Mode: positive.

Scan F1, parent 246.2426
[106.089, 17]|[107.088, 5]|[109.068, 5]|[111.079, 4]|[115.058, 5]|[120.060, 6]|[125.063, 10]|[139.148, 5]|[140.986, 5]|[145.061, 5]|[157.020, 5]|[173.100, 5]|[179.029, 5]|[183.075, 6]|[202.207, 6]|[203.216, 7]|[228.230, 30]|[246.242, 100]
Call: Formula: undetermined. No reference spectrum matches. Retention 257 s.

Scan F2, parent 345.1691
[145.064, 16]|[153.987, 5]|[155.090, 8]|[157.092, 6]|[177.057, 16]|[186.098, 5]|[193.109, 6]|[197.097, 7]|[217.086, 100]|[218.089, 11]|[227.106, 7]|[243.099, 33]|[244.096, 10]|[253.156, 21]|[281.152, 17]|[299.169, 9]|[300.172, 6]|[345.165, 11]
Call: Ion C20H25O5+, likely [M+H]+ of C20H24O5; structure open. Retention 273 s.

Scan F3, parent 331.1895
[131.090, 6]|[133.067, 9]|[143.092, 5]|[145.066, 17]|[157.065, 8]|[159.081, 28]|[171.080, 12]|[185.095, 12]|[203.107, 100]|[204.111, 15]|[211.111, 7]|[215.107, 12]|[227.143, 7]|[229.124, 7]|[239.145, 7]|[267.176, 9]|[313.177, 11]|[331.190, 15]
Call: Likely 15-Hydroxy-7-oxodehydroabietic acid, CC(C)(O)c1ccc2c(c1)C(=O)CC1C(C)(C(=O)O)CCCC21C or a close isomer (C20H26O4, [M+H]+). Class: Prenol lipids. Retention 274 s.
Annotated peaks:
- 145.066 C10H9O+
- 157.065 C11H9O+
- 159.081 C11H11O+
- 171.080 C12H11O+
- 203.107 C13H15O2+
- 211.111 C15H15O+
- 215.107 C14H15O2+
- 227.143 C16H19O+
- 229.124 C15H17O2+
- 239.145 C17H19O+ loss of C3H8O3
- 267.176 C19H23O+ loss of CH2O2 + H2O
- 331.190 C20H27O4+ precursor
Candidates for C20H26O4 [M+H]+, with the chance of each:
- 31% 15-Hydroxy-7-oxodehydroabietic acid, CC(C)(O)c1ccc2c(c1)C(=O)CC1C(C)(C(=O)O)CCCC21C
- 69% not listed

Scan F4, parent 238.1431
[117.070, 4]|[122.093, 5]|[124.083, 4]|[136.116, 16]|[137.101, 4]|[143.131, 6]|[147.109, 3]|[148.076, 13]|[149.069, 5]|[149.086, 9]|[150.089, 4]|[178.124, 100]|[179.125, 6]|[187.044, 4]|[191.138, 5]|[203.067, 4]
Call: Ion C13H20NO3+, likely [M+H]+ of C13H19NO3; structure open. A better scan would help confirm this. Retention 277 s.
Annotated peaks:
- 148.076 C9H10NO+ loss of C4H10O2
- 178.124 C11H16NO+ loss of C2H4O2

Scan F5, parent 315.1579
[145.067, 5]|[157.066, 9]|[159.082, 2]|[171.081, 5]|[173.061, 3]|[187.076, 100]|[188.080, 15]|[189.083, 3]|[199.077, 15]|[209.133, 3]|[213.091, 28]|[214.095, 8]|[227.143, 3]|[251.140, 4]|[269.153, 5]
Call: Tentatively CC(=O)c1ccc2c(c1)C(=O)CC1C(C)(C(=O)O)CCCC21C (C19H22O4, [M+H]+). Retention 279 s.
Annotated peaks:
- 157.066 C11H9O+
- 171.081 C12H11O+
- 187.076 C12H11O2+
- 199.077 C13H11O2+
- 269.153 C18H21O2+ loss of CH2O2
Candidates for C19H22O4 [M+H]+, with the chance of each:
- 60% CC(=O)c1ccc2c(c1)C(=O)CC1C(C)(C(=O)O)CCCC21C
- 40% not listed

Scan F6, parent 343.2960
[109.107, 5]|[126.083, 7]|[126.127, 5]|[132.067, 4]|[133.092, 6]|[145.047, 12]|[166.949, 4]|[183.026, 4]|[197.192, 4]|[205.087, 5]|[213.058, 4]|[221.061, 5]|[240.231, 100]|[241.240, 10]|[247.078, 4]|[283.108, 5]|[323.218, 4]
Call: The ion is C19H39N2O3+. A better scan would help confirm this. Retention 291 s.

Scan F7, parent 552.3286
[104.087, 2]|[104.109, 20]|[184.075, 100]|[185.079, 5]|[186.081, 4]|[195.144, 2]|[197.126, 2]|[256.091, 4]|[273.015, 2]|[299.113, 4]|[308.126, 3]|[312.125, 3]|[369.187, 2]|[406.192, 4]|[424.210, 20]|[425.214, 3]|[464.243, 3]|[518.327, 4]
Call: Tentatively the lipid LPC 18:2;O2 (C26H50NO9P, [M+H]+). Retention 302 s.
Annotated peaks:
- 184.075 C5H15NO4P+
- 424.210 C18H35NO8P+

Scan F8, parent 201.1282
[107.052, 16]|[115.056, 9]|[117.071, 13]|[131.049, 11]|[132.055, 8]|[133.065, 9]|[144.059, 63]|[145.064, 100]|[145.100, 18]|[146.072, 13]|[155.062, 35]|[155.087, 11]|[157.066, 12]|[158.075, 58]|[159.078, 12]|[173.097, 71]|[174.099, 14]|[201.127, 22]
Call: Tentative composition C14H17O+. A better scan would help confirm this. Retention 303 s.

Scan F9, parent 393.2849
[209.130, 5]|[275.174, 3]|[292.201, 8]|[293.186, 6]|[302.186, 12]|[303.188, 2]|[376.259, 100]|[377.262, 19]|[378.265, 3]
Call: Tentative composition C21H37N4O3+. Another ion of the same compound would help confirm this. Retention 312 s.

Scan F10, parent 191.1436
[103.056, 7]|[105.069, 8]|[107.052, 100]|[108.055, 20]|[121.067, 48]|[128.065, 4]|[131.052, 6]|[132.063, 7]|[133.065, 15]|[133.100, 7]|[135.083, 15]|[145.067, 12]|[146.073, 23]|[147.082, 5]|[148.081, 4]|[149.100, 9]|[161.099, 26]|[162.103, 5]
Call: The ion is C13H19O+. A better scan would help confirm this. Much of the strong signal is not assigned to this ion. Retention 314 s.

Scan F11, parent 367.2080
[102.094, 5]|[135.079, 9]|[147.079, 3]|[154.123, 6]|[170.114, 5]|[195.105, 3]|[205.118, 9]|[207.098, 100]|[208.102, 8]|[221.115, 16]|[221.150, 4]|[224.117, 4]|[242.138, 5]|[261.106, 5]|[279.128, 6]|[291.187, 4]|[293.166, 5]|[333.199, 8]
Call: Tentative composition C18H32NaO6+. A better scan would help confirm this. Retention 316 s.

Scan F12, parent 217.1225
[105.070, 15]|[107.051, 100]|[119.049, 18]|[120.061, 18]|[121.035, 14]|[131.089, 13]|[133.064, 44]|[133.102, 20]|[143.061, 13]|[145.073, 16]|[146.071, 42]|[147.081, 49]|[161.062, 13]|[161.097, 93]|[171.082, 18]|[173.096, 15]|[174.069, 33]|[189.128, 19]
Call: Tentative composition C14H17O2+. A better scan would help confirm this. Retention 318 s.
Annotated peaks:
- 105.070 C8H9+
- 119.049 C8H7O+ loss of C6H10O
- 133.064 C9H9O+ loss of C5H8O
- 133.102 C10H13+ loss of C4H4O2
- 147.081 C10H11O+ loss of C4H6O
- 161.062 C10H9O2+ loss of C4H8
- 161.097 C11H13O+ loss of C3H4O
- 171.082 C12H11O+ loss of C2H6O
- 173.096 C12H13O+ loss of C2H4O
- 174.069 C11H10O2+•
- 189.128 C13H17O+ loss of CO

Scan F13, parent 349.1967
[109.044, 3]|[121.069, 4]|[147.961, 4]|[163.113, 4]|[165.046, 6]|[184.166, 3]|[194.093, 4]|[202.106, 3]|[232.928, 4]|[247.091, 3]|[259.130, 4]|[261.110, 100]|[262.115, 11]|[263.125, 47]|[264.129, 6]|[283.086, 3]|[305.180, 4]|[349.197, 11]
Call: Tentative composition C18H30NaO5+. Another ion of the same compound would help confirm this. Retention 321 s.
Annotated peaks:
- 163.113 C11H15O+
- 261.110 C13H18NaO4+ loss of C5H12O
- 349.197 C18H30NaO5+ precursor

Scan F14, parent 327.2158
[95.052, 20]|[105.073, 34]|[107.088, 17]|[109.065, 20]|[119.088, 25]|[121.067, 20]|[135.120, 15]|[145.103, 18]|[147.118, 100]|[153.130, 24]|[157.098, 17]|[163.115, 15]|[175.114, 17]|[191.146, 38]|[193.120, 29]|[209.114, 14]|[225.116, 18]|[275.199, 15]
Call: Tentative composition C18H31O5+. A better scan would help confirm this. Much of the strong signal is not assigned to this ion. Retention 321 s.

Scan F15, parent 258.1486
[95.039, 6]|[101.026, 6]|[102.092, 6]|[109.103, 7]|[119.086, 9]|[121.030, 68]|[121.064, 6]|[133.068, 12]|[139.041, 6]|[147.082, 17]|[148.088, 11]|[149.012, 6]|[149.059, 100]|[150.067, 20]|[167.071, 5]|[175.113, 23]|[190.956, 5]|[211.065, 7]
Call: Tentative composition C16H20NO2+. Another ion of the same compound would help confirm this. Retention 321 s.
Annotated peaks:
- 102.092 C5H12NO+
- 109.103 C8H13+
- 119.086 C9H11+
- 121.030 C7H5O2+
- 147.082 C10H11O+
- 150.067 C9H10O2+•
- 175.113 C12H15O+ loss of C4H5NO

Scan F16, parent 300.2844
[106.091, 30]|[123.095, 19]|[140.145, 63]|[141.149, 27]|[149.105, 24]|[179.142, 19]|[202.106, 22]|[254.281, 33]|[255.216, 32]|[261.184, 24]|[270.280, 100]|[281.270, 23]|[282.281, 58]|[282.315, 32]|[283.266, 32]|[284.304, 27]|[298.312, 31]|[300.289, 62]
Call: Precursor loses CH2O2 to 254.281. Formula: undetermined. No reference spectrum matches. Retention 332 s.

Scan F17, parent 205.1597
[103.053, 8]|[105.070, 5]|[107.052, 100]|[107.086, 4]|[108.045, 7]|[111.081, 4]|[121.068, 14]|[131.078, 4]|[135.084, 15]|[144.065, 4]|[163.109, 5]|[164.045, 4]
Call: The ion is C14H21O+. A better scan would help confirm this. Much of the strong signal is not assigned to this ion. Retention 338 s.

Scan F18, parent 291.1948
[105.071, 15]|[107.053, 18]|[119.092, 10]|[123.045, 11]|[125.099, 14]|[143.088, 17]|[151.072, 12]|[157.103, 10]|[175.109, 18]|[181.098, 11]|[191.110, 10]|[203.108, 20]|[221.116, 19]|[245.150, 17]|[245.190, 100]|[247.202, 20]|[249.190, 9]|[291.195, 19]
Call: Ion C18H27O3+, likely [M+H]+ of C18H26O3; structure open. Retention 346 s.

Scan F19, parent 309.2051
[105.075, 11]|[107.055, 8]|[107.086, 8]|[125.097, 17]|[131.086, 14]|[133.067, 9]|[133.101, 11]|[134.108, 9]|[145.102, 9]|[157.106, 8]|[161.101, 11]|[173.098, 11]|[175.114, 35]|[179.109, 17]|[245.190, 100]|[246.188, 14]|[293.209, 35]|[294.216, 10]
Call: The ion is C18H29O4+. Retention 347 s.

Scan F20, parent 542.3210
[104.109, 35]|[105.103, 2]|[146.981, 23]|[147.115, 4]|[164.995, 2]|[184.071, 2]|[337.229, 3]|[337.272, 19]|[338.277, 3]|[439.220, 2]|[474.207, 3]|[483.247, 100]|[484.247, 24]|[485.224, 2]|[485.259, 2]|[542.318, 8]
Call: Tentative composition C26H50NNaO7P+. A better scan would help confirm this. Retention 349 s.

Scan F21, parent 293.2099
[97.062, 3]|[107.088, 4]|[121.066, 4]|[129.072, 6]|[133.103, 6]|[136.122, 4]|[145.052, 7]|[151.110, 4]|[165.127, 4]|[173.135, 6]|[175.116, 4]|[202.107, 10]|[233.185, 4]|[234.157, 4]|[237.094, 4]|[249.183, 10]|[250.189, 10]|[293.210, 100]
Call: Formula: undetermined. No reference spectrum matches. Retention 351 s.

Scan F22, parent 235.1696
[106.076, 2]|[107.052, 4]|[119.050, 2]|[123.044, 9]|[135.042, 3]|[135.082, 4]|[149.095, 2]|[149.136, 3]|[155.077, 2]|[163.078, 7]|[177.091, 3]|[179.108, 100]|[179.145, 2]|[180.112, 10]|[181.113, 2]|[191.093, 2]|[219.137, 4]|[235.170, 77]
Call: Ion C15H23O2+, likely [M+H]+ of C15H22O2; structure open. A better scan would help confirm this. Retention 363 s.
Annotated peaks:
- 123.044 C7H7O2+
- 179.108 C11H15O2+ loss of C4H8
- 235.170 C15H23O2+ precursor

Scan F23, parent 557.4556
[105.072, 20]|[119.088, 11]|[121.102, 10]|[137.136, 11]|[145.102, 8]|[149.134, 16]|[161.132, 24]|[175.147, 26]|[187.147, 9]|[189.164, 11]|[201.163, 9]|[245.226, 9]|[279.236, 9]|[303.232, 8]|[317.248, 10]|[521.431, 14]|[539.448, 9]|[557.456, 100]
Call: Tentative composition C36H61O4+. A better scan would help confirm this. Retention 365 s.

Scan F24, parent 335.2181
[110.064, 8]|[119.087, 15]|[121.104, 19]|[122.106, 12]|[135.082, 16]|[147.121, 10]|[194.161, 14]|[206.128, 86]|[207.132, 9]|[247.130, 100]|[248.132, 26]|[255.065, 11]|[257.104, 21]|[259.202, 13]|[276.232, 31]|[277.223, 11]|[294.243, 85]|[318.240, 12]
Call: Tentative composition C18H32NaO4+. A better scan would help confirm this. Much of the strong signal is not assigned to this ion. Retention 368 s.

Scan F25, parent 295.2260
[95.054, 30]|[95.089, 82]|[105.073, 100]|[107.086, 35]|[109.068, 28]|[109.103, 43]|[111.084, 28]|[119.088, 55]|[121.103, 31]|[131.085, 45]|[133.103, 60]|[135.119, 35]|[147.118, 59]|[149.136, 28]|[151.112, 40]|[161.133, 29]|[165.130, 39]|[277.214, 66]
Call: The ion is C18H31O3+. A better scan would help confirm this. Much of the strong signal is not assigned to this ion. Retention 369 s.

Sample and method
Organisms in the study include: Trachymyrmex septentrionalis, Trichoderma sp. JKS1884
Acquired on: maXis
Study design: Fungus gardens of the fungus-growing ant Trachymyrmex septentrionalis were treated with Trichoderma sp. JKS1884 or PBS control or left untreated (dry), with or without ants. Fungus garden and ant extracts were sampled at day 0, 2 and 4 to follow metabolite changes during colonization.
Treatment: Trichoderma sp. JKS1884
Extract: dichloromethane:methanol 2:1
Material: fungus garden
Time: day 2
Data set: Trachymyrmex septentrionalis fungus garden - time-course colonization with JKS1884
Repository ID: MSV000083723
